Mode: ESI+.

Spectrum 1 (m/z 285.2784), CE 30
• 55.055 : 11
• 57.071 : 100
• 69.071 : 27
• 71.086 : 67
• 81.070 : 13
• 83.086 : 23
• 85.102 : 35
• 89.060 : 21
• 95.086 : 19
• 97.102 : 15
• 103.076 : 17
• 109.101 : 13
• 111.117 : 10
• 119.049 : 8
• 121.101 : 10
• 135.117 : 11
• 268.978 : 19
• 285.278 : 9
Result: Main product ions: 95.086 C7H11+, 85.102 C6H13+, 83.086 C6H11+, 71.086 C5H11+, 69.071 C5H9+, 57.071 C4H9+. Tentatively stearic acid, CCCCCCCCCCCCCCCCCC(=O)O or a related isomer (C18H36O2, [M+H]+). Class: Fatty Acyls. Estimated probability 0.51. Elutes at 15.6 min.
Ranked candidates for C18H36O2 [M+H]+: stearic acid, CCCCCCCCCCCCCCCCCC(=O)O: 51%; ethyl hexadecanoate, CCCCCCCCCCCCCCCC(=O)OCC: 6%; other: 43%

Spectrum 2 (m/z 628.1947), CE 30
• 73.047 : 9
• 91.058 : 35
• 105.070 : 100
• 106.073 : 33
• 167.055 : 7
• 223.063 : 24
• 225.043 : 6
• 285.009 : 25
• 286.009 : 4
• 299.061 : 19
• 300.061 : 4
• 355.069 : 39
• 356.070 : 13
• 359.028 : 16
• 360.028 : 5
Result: Reads as siloxane background ion. Estimated probability 0.95. Elutes at 15.6 min.

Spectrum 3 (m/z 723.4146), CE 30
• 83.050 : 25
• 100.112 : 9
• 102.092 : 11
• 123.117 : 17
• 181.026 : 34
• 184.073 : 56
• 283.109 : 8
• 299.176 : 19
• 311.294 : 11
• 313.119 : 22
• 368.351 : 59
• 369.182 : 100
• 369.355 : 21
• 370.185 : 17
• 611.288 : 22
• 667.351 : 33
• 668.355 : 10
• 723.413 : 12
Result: Low-mass fragments fit 102.092 C5H12NO+, 100.112 C6H14N+, 83.050 C5H7O+. Formula: undetermined. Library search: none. Elutes at 15.6 min.

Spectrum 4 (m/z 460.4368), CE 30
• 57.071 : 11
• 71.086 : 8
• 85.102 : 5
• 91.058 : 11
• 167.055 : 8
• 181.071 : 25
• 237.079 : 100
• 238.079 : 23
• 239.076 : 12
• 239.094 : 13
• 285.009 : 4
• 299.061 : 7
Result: Low-mass fragments fit 85.102 C6H13+, 71.086 C5H11+. Formula: undetermined. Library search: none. The spectrum may be mixed. Elutes at 15.6 min.

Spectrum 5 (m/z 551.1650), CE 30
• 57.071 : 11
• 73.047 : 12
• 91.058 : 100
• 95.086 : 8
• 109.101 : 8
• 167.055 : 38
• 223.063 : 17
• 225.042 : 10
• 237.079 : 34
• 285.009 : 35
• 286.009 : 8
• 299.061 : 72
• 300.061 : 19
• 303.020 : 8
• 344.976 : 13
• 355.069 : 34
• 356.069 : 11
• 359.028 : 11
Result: Reads as siloxane background ion. Estimated probability 0.95. Elutes at 15.6 min.

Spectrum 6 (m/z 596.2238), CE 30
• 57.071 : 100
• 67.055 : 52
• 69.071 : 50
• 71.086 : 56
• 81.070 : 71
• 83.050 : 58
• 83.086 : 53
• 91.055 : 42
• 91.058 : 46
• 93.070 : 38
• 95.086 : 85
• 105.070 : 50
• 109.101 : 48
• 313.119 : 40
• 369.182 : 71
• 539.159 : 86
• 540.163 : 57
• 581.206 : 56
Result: Losses from the precursor: C4H8 to 540.163. Low-mass fragments fit 95.086 C7H11+, 83.086 C6H11+, 83.050 C5H7O+, 81.070 C6H9+, 71.086 C5H11+. Formula: undetermined. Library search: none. Elutes at 15.6 min.

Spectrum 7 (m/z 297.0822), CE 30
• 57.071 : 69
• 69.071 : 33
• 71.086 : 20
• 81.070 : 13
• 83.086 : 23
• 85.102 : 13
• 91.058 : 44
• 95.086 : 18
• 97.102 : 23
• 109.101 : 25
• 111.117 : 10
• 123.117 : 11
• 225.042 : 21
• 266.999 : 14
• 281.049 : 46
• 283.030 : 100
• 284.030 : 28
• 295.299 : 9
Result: Low-mass fragments fit 95.086 C7H11+, 83.086 C6H11+, 81.070 C6H9+, 71.086 C5H11+, 69.071 C5H9+. Formula: undetermined. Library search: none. Elutes at 15.7 min.

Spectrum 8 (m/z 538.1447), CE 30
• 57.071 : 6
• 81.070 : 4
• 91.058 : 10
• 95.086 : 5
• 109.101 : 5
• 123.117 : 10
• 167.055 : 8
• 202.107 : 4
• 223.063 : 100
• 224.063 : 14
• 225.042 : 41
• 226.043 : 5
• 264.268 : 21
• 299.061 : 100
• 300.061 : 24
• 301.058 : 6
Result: Reads as siloxane background ion. Estimated probability 0.95. Elutes at 15.7 min.

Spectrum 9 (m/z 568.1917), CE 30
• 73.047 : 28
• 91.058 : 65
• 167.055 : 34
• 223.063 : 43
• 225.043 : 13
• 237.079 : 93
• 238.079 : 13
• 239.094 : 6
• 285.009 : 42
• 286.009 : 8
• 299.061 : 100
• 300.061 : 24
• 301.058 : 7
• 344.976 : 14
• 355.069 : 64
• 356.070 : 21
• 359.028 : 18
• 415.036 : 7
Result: Reads as siloxane background ion. Estimated probability 0.95. Elutes at 15.7 min.

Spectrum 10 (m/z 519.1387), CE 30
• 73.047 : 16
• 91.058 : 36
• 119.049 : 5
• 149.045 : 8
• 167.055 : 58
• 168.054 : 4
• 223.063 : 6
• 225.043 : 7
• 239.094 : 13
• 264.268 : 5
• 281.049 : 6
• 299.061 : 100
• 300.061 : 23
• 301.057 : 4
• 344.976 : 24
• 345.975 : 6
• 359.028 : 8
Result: Reads as siloxane background ion. Estimated probability 0.95. Elutes at 15.7 min.

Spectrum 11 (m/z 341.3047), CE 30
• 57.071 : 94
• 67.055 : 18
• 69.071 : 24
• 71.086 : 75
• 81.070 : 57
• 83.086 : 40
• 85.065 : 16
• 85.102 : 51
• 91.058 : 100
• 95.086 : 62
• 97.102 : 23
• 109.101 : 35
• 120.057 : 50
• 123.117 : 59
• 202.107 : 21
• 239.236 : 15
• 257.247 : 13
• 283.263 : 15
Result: Assigned ions: 71.086 C5H11+, 57.071 C4H9+. Ion formula C21H41O3+; adduct and structure open. Class: Glycerolipids. Estimated probability 1.00. Elutes at 15.7 min.

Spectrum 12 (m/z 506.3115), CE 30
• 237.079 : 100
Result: Tentative formulas, best first: C28H44NO7+ (score 0.45, explains 64%). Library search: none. The spectrum may be mixed. Elutes at 15.7 min.

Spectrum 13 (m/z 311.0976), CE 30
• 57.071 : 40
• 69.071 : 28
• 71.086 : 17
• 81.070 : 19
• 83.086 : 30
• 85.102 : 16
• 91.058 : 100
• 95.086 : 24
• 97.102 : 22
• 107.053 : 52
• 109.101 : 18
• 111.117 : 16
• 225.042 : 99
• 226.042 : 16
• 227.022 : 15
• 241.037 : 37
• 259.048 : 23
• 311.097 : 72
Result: Low-mass fragments fit 97.102 C7H13+, 95.086 C7H11+, 83.086 C6H11+, 81.070 C6H9+, 69.071 C5H9+. Formula: undetermined. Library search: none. Elutes at 15.7 min.

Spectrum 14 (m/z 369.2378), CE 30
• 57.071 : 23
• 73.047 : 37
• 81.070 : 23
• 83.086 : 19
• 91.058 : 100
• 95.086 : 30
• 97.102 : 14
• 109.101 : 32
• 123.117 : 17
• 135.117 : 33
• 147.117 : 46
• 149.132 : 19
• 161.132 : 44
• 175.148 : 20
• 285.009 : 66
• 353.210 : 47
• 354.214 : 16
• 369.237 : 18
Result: Low-mass fragments fit 161.132 C12H17+, 147.117 C11H15+, 135.117 C10H15+, 109.101 C8H13+, 95.086 C7H11+. Formula: undetermined. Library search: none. The spectrum may be mixed. Elutes at 15.7 min.

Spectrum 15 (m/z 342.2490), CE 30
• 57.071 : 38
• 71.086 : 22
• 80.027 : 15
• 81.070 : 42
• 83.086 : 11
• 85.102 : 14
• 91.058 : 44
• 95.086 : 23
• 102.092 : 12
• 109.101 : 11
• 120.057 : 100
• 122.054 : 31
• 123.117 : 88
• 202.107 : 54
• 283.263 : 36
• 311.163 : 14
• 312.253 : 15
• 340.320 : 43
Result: Reads as multiply charged ion. This ion alone may not settle the call. Estimated probability 0.90. The spectrum may be mixed. Elutes at 15.7 min.

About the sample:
Species: Cricetulus griseus
Instrument: Thermo Q Exactive Orbitrap
Extract: acidified chloroform/methanol (1:2)
Material: Golgi membrane from CHO cells
Sample metadata: Golgi membrane sample; chromatography: Reversed phase; ACQUITY BEH C8 column (2.1 × 100 mm, 1.7 µm)
Study: Analysis of short chain phosphatidylcholine (PC) on the Golgi membrane
